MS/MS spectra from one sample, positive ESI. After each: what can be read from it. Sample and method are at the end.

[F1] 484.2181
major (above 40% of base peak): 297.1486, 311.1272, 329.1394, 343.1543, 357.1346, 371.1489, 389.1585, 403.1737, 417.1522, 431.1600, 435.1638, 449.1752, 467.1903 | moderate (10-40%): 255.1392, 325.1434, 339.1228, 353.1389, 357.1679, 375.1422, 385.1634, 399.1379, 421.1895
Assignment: Likely formula C23H30O10 ([M+NH4]+, ion C23H34NO10+). RT 390 s.
Annotated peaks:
255.1392 = C17H19O2+
325.1434 = C20H21O4+
339.1228 = C20H19O5+
343.1543 = C20H23O5+
353.1389 = C21H21O5+
357.1346 = C20H21O6+
371.1489 = C21H23O6+
389.1585 = C21H25O7+ (C2H9NO3 lost)
435.1638 = C22H27O9+ (CH7NO lost)
467.1903 = C23H31O10+ (NH3 lost)

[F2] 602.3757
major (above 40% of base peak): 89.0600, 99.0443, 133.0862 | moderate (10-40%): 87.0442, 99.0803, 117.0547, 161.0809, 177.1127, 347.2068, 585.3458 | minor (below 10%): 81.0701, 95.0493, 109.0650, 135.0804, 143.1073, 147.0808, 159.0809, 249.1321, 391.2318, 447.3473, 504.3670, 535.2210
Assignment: Likely formula C27H52O13 ([M+NH4]+, ion C27H56NO13+). This scan alone may not settle the call. RT 396 s.
Annotated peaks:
81.0701 = C6H9+
87.0442 = C4H7O2+
89.0600 = C4H9O2+
95.0493 = C6H7O+
99.0443 = C5H7O2+
99.0803 = C6H11O+
109.0650 = C7H9O+
117.0547 = C5H9O3+
133.0862 = C6H13O3+
135.0804 = C9H11O+
143.1073 = C8H15O2+
147.0808 = C10H11O+
159.0809 = C11H11O+
161.0809 = C7H13O4+
177.1127 = C8H17O4+

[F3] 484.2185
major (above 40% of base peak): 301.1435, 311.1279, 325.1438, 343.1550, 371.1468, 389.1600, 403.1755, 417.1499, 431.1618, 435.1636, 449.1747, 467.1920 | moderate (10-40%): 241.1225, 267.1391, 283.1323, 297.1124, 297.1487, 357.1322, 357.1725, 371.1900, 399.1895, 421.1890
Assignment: Composition C23H34NO10+; not identified further. RT 398 s.
Annotated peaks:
241.1225 = C16H17O2+
301.1435 = C18H21O4+
325.1438 = C20H21O4+
343.1550 = C20H23O5+
357.1322 = C20H21O6+
389.1600 = C21H25O7+ (C2H9NO3 lost)
399.1895 = C19H29NO8+•
403.1755 = C22H27O7+ (CH7NO3 lost)
435.1636 = C22H27O9+ (CH7NO lost)
467.1920 = C23H31O10+ (NH3 lost)

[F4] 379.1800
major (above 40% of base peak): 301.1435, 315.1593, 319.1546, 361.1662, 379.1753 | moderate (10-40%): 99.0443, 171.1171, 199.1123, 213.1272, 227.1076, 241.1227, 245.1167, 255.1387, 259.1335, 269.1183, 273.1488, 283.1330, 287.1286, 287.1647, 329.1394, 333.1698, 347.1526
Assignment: Likely calcium adduct ion: CaC16H34NO4Cl+. RT 409 s.

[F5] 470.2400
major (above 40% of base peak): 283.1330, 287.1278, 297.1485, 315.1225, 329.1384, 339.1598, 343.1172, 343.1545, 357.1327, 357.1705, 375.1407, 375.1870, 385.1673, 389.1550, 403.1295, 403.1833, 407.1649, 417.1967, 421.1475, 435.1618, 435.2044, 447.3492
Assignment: Composition C23H36NO9+; not identified further. RT 404 s.

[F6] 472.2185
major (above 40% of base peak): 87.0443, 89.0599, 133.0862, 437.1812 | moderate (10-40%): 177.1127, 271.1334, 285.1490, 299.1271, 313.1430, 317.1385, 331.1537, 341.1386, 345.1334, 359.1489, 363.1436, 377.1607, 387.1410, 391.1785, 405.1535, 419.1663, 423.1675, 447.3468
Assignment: Likely formula C22H30O10 ([M+NH4]+, ion C22H34NO10+). RT 378 s.
Annotated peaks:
87.0443 = C4H7O2+
89.0599 = C4H9O2+
133.0862 = C6H13O3+
177.1127 = C8H17O4+
313.1430 = C19H21O4+
331.1537 = C19H23O5+
341.1386 = C20H21O5+
345.1334 = C19H21O6+
359.1489 = C20H23O6+
363.1436 = C19H23O7+
377.1607 = C20H25O7+ (C2H9NO3 lost)
405.1535 = C21H25O8+ (CH9NO2 lost)
437.1812 = C22H29O9+ (H2O + NH3 lost)

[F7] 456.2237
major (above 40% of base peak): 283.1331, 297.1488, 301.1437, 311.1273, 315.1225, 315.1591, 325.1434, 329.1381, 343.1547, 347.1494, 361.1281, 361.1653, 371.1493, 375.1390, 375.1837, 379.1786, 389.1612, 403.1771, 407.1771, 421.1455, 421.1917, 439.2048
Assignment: Composition C22H34NO9+; not identified further. RT 389 s.
Annotated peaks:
297.1488 = C19H21O3+
311.1273 = C19H19O4+
315.1591 = C19H23O4+
325.1434 = C20H21O4+
329.1381 = C19H21O5+
343.1547 = C20H23O5+
347.1494 = C19H23O6+
361.1281 = C19H21O7+ (C3H13NO2 lost)
361.1653 = C20H25O6+ (C2H9NO3 lost)
371.1493 = C21H23O6+ (CH11NO3 lost)
389.1612 = C21H25O7+ (CH9NO2 lost)
403.1771 = C22H27O7+ (2 H2O + NH3 lost)

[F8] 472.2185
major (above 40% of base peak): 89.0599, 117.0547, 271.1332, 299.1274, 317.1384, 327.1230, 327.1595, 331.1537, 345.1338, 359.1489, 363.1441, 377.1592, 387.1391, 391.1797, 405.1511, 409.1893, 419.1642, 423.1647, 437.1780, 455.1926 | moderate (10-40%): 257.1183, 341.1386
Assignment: Composition C22H34NO10+; not identified further. RT 402 s.
Annotated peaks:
89.0599 = C4H9O2+
117.0547 = C5H9O3+
257.1183 = C16H17O3+
327.1230 = C19H19O5+
327.1595 = C20H23O4+
331.1537 = C19H23O5+
341.1386 = C20H21O5+
345.1338 = C19H21O6+
359.1489 = C20H23O6+
363.1441 = C19H23O7+
377.1592 = C20H25O7+ (C2H9NO3 lost)
423.1647 = C21H27O9+ (CH7NO lost)
455.1926 = C22H31O10+ (NH3 lost)

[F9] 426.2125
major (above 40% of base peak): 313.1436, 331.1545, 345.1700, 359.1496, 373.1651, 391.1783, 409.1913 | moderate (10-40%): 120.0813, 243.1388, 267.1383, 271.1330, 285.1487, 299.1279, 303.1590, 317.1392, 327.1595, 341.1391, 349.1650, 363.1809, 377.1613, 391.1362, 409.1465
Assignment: Composition C21H32NO8+; not identified further. RT 384 s.
Annotated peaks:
243.1388 = C16H19O2+
267.1383 = C18H19O2+
285.1487 = C18H21O3+
299.1279 = C18H19O4+
303.1590 = C18H23O4+
313.1436 = C19H21O4+
317.1392 = C18H21O5+
327.1595 = C20H23O4+ (CH9NO4 lost)
331.1545 = C19H23O5+ (C2H9NO3 lost)
341.1391 = C20H21O5+ (CH11NO3 lost)
345.1700 = C20H25O5+ (CH7NO3 lost)
349.1650 = C19H25O6+ (C2H7NO2 lost)
359.1496 = C20H23O6+ (CH9NO2 lost)
363.1809 = C20H27O6+ (CH5NO2 lost)
373.1651 = C21H25O6+ (2 H2O + NH3 lost)
377.1613 = C20H25O7+ (CH7NO lost)

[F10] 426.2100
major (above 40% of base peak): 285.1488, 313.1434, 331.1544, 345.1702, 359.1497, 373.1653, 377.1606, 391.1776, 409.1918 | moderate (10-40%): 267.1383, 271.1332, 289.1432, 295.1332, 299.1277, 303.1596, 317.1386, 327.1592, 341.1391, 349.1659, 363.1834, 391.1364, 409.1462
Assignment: Likely formula C21H28O8 ([M+NH4]+, ion C21H32NO8+). RT 392 s.
Annotated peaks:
267.1383 = C18H19O2+
285.1488 = C18H21O3+
289.1432 = C17H21O4+
295.1332 = C19H19O3+
299.1277 = C18H19O4+
303.1596 = C18H23O4+
313.1434 = C19H21O4+
317.1386 = C18H21O5+
327.1592 = C20H23O4+ (CH9NO4 lost)
331.1544 = C19H23O5+ (C2H9NO3 lost)
341.1391 = C20H21O5+ (CH11NO3 lost)
345.1702 = C20H25O5+ (CH7NO3 lost)
349.1659 = C19H25O6+ (C2H7NO2 lost)
359.1497 = C20H23O6+ (CH9NO2 lost)
373.1653 = C21H25O6+ (2 H2O + NH3 lost)
377.1606 = C20H25O7+ (CH7NO lost)

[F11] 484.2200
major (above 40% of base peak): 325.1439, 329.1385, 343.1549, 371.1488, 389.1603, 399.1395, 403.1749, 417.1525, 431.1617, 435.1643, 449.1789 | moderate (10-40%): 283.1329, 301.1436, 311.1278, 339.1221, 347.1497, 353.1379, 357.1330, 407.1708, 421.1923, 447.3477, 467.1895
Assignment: Composition C23H34NO10+; not identified further. This scan alone may not settle the call. RT 382 s.
Annotated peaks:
301.1436 = C18H21O4+
325.1439 = C20H21O4+
339.1221 = C20H19O5+
343.1549 = C20H23O5+
347.1497 = C19H23O6+
353.1379 = C21H21O5+
357.1330 = C20H21O6+
371.1488 = C21H23O6+
389.1603 = C21H25O7+ (C2H9NO3 lost)
403.1749 = C22H27O7+ (CH7NO3 lost)
407.1708 = C21H27O8+ (C2H7NO2 lost)
435.1643 = C22H27O9+ (CH7NO lost)

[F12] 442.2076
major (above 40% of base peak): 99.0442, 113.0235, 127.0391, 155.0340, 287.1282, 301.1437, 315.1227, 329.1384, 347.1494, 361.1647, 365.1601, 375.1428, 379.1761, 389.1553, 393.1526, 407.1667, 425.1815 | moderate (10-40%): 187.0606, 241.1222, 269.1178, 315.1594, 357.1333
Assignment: Composition C21H32NO9+; not identified further. RT 395 s.
Annotated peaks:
99.0442 = C5H7O2+
113.0235 = C5H5O3+
127.0391 = C6H7O3+
155.0340 = C7H7O4+
187.0606 = C8H11O5+
241.1222 = C16H17O2+
301.1437 = C18H21O4+
315.1227 = C18H19O5+
315.1594 = C19H23O4+
329.1384 = C19H21O5+
347.1494 = C19H23O6+ (C2H9NO3 lost)
357.1333 = C20H21O6+ (CH11NO3 lost)
361.1647 = C20H25O6+ (CH7NO3 lost)
365.1601 = C19H25O7+ (C2H7NO2 lost)
375.1428 = C20H23O7+ (CH9NO2 lost)
379.1761 = C20H27O7+ (CH5NO2 lost)
425.1815 = C21H29O9+ (NH3 lost)

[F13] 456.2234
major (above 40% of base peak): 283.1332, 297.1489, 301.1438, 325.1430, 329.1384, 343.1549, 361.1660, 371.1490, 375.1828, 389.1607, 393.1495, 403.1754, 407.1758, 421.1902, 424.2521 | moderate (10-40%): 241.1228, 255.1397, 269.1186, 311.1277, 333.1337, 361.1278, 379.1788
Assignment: Composition C22H34NO9+; not identified further. RT 395 s.
Annotated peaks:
241.1228 = C16H17O2+
297.1489 = C19H21O3+
311.1277 = C19H19O4+
325.1430 = C20H21O4+
329.1384 = C19H21O5+
343.1549 = C20H23O5+
361.1278 = C19H21O7+ (C3H13NO2 lost)
361.1660 = C20H25O6+ (C2H9NO3 lost)
371.1490 = C21H23O6+ (CH11NO3 lost)
389.1607 = C21H25O7+ (CH9NO2 lost)
403.1754 = C22H27O7+ (2 H2O + NH3 lost)

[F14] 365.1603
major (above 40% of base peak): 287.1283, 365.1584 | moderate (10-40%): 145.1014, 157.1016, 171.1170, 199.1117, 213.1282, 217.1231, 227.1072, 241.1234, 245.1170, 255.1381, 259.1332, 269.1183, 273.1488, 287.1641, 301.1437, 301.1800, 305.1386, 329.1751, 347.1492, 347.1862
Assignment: Likely formula C19H24O7 ([M+H]+, ion C19H25O7+). RT 394 s.
Annotated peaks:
145.1014 = C11H13+
157.1016 = C12H13+
171.1170 = C13H15+
199.1117 = C14H15O+
213.1282 = C15H17O+
217.1231 = C14H17O2+
227.1072 = C15H15O2+
241.1234 = C16H17O2+
245.1170 = C15H17O3+
255.1381 = C17H19O2+
259.1332 = C16H19O3+
269.1183 = C17H17O3+ (C2H8O4 lost)
273.1488 = C17H21O3+ (C2H4O4 lost)
287.1283 = C17H19O4+ (C2H6O3 lost)
287.1641 = C18H23O3+ (CH2O4 lost)
301.1437 = C18H21O4+ (CH2O2 + H2O lost)
305.1386 = C17H21O5+ (C2H4O2 lost)
347.1492 = C19H23O6+ (H2O lost)
365.1584 = C19H25O7+ (precursor)

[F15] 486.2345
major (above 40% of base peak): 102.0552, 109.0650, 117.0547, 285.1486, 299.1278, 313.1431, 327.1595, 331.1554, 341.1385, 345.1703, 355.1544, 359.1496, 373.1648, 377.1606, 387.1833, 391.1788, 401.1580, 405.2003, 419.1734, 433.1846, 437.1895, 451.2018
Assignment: Composition C23H36NO10+; not identified further. RT 403 s.
Annotated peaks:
109.0650 = C7H9O+
117.0547 = C5H9O3+
327.1595 = C20H23O4+
341.1385 = C20H21O5+
345.1703 = C20H25O5+
355.1544 = C21H23O5+
359.1496 = C20H23O6+
373.1648 = C21H25O6+
377.1606 = C20H25O7+
405.2003 = C18H31NO9+•
433.1846 = C23H29O8+ (2 H2O + NH3 lost)

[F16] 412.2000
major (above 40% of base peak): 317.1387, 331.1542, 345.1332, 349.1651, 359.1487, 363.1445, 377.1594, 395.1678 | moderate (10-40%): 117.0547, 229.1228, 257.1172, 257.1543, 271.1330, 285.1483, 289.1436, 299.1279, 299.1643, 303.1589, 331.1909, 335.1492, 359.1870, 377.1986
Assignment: Small ions: 117.0547 C5H9O3+. No formula scored well. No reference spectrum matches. RT 400 s.

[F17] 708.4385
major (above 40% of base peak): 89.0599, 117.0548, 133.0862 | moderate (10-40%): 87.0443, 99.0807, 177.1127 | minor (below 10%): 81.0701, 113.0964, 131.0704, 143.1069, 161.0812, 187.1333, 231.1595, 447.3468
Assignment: Ion formula probably C31H66NO16+. RT 386 s.
Annotated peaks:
81.0701 = C6H9+
87.0443 = C4H7O2+
89.0599 = C4H9O2+
99.0807 = C6H11O+
113.0964 = C7H13O+
117.0548 = C5H9O3+
133.0862 = C6H13O3+
143.1069 = C8H15O2+
161.0812 = C7H13O4+
177.1127 = C8H17O4+
187.1333 = C10H19O3+
231.1595 = C12H23O4+

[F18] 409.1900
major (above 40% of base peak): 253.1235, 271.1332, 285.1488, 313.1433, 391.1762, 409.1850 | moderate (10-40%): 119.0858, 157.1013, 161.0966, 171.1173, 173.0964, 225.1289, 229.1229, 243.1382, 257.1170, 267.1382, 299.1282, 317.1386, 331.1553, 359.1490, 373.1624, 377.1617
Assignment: Likely calcium adduct ion: CaC17H36NO5Cl+. RT 399 s.

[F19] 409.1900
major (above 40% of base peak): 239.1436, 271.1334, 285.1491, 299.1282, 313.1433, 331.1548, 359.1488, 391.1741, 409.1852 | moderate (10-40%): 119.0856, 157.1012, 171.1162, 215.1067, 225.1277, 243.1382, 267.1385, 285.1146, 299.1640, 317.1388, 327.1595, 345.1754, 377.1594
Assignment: Likely calcium adduct ion: CaC17H36NO5Cl+. RT 393 s.

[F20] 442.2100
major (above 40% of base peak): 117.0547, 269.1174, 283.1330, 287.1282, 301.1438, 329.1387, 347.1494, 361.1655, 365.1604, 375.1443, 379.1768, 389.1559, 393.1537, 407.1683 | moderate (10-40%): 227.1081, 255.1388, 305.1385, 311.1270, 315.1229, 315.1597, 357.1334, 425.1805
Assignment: Composition C21H32NO9+; not identified further. RT 389 s.
Annotated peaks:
117.0547 = C5H9O3+
283.1330 = C18H19O3+
301.1438 = C18H21O4+
305.1385 = C17H21O5+
311.1270 = C19H19O4+
315.1229 = C18H19O5+
315.1597 = C19H23O4+
329.1387 = C19H21O5+
347.1494 = C19H23O6+ (C2H9NO3 lost)
357.1334 = C20H21O6+ (CH11NO3 lost)
361.1655 = C20H25O6+ (CH7NO3 lost)
365.1604 = C19H25O7+ (C2H7NO2 lost)
375.1443 = C20H23O7+ (CH9NO2 lost)
379.1768 = C20H27O7+ (CH5NO2 lost)
393.1537 = C20H25O8+ (CH7NO lost)
425.1805 = C21H29O9+ (NH3 lost)

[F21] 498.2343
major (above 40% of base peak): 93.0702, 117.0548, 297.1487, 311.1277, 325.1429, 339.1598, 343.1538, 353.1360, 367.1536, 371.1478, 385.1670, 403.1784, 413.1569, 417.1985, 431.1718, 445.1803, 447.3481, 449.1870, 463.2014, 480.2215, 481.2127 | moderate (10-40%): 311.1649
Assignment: Composition C24H36NO10+; not identified further. RT 395 s.
Annotated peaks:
93.0702 = C7H9+
117.0548 = C5H9O3+
339.1598 = C21H23O4+
367.1536 = C22H23O5+
417.1985 = C19H31NO9+•
431.1718 = C23H27O8+ (CH9NO2 lost)
480.2215 = C24H34NO9+ (H2O lost)

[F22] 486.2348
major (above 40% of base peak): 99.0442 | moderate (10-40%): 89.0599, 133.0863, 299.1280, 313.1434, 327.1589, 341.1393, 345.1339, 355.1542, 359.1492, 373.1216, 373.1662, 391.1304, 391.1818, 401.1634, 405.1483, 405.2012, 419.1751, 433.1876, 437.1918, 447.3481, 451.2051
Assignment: Likely formula C23H32O10 ([M+NH4]+, ion C23H36NO10+). RT 377 s.
Annotated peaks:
89.0599 = C4H9O2+
99.0442 = C5H7O2+
133.0863 = C6H13O3+
327.1589 = C20H23O4+
341.1393 = C20H21O5+
355.1542 = C21H23O5+
359.1492 = C20H23O6+
373.1662 = C21H25O6+
405.2012 = C18H31NO9+•
433.1876 = C23H29O8+ (2 H2O + NH3 lost)

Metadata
Source given for the study: Coral reef
Study design: Exudates released by coral reef primary producers (two corals and three algal types) from Mo'orea were profiled by untargeted LC-MS/MS in incubation experiments. The design compares producer incubations with control seawater aquaria, in day and night incubations.
Sample: setting: coral reef, Mo'orea (mesocosm incubation); material: seawater exudate (dissolved organic matter)
Study: IIN - Coral Reef Metabolites Moorea
